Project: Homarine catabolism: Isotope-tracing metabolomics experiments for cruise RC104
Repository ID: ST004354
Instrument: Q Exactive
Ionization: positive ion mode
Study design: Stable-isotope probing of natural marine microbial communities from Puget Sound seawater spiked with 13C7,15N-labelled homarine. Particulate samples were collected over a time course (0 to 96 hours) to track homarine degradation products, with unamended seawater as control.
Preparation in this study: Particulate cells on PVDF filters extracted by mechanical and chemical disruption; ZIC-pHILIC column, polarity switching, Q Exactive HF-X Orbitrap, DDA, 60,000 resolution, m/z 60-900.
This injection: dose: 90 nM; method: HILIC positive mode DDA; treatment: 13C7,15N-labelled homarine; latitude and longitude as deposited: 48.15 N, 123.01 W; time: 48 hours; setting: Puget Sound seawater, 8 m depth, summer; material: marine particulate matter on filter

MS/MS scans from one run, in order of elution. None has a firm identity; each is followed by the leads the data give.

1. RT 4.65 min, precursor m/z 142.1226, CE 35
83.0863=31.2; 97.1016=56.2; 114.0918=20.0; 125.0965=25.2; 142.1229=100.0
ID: C8H16NO+; most likely C8H15NO as [M+H]+. No structure assigned. Confidence 0.90.
Peak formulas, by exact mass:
- 142.1229 C8H16NO+ precursor
- 125.0965 C8H13O+ (loss of NH3)
- 114.0918 C6H12NO+ (loss of C2H4)
- 97.1016 C7H13+ (loss of CH3NO)
- 83.0863 C6H11+ (loss of C2H5NO)
Structure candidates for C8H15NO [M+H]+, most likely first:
- 0.15 1,2-dimethylcyclopentane-1-carboxamide, CC1CCCC1(C)C(N)=O
- 0.09 2,4-dimethylhex-3-enamide, CCC(C)=CC(C)C(N)=O
- 0.76 not listed

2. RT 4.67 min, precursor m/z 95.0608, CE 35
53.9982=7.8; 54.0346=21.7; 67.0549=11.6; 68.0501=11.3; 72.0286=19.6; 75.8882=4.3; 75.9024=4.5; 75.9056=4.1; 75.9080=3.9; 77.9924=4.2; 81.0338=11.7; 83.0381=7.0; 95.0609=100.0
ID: Precursor loses HCN to 68.0501. By mass alone: 68.0501 C4H6N+, 67.0549 C5H7+.

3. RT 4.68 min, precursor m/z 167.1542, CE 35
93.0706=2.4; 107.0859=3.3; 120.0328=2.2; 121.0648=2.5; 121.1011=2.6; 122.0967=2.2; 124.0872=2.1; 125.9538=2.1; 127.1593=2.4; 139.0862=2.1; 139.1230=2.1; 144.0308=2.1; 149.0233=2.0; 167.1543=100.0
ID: Best ion formula, uncertain: C10H19N2+.
